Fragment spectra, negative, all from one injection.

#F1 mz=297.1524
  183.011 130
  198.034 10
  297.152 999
C16H25O3S-; most likely C16H26O3S as [M-H]-. No structure assigned. Likely class: Benzene and substituted derivatives. (p = 0.99). It comes off at 609 s.
Possible structures for C16H26O3S [M-H]- (probability): 4-decan-3-ylbenzenesulfonic acid, CCCCCCCC(CC)c1ccc(S(=O)(=O)O)cc1 (0.19); 4-decan-2-ylbenzenesulfonic acid, CCCCCCCCC(C)c1ccc(S(=O)(=O)O)cc1 (0.07); 4-decylbenzenesulfonic acid, CCCCCCCCCCc1ccc(S(=O)(=O)O)cc1 (0.05); 4-decan-5-ylbenzenesulfonic acid, CCCCCC(CCCC)c1ccc(S(=O)(=O)O)cc1 (0.04); C10-LAS, CCCCCCC(CCC)c1ccc(S(=O)(=O)O)cc1 (0.04); other (0.61)
Assigned peaks: m/z 183.011 C8H7O3S-; m/z 297.152 precursor

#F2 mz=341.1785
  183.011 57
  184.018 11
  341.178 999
C18H29O4S-; most likely C18H30O4S as [M-H]-. No structure assigned. Likely class: Benzene and substituted derivatives. (p = 0.97). It comes off at 633 s.
Assigned peaks: m/z 183.011 C8H7O3S-; m/z 341.178 precursor

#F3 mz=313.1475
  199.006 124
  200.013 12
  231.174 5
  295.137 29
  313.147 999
Best ion formula, uncertain: C16H25O4S-. (p = 0.67). It comes off at 632 s.
Assigned peaks: m/z 199.006 C8H7O4S-; m/z 231.174 C16H23O- (loss of H2O3S); m/z 295.137 C16H23O3S- (loss of H2O); m/z 313.147 precursor

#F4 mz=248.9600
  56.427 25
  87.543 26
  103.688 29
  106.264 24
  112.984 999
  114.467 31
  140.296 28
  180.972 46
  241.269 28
Likely inorganic or metal-containing ion. A better scan would help confirm this. (p = 0.78). It comes off at 620 s.

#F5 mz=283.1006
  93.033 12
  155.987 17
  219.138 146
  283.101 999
Tentatively 4-octanoylbenzenesulfonic acid, CCCCCCCC(=O)c1ccc(S(=O)(=O)O)cc1 (C14H20O4S, [M-H]-). (p = 0.67). It comes off at 636 s.
Possible structures for C14H20O4S [M-H]- (probability): 4-octanoylbenzenesulfonic acid, CCCCCCCC(=O)c1ccc(S(=O)(=O)O)cc1 (0.67); other (0.33)
Assigned peaks: m/z 155.987 C6H4O3S-•; m/z 219.138 C14H19O2- (loss of O2S); m/z 283.101 precursor

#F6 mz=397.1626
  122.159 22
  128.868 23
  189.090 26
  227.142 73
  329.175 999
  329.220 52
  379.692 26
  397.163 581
Tentatively 15-Hydroxy-7-oxodehydroabietic acid, CC(C)(O)c1ccc2c(c1)C(=O)CC1C(C)(C(=O)O)CCCC21C (C20H26O4, [M-H+HCOONa]-). Likely class: Prenol lipids. Another ion of the same compound would help confirm this. (p = 0.68). It comes off at 620 s.
Assigned peaks: m/z 227.142 C16H19O-; m/z 329.175 C20H25O4- (loss of CHNaO2); m/z 397.163 precursor

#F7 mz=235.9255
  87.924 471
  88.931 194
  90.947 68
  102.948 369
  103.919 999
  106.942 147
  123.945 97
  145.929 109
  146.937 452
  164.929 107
Likely inorganic or metal-containing ion. (p = 0.80). It comes off at 626 s.

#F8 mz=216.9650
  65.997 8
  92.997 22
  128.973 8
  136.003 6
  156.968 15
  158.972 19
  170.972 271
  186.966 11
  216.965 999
C6H2ClN2O5-; most likely C6H3ClN2O5 as [M-H]-. No structure assigned. It comes off at 615 s.

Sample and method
Organism or sample type: Homo sapiens
Instrument: Thermo Q Exactive HF hybrid Orbitrap
Material: stool
Time: mid-childhood
Method: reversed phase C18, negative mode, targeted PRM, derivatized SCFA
Clinical group: peanut allergy
Run details: chromatography: Reversed phase; Acquity BEH C18 (150 x 2mm, 1.7um); treatment: peanut allergy_mid-childhood
Title: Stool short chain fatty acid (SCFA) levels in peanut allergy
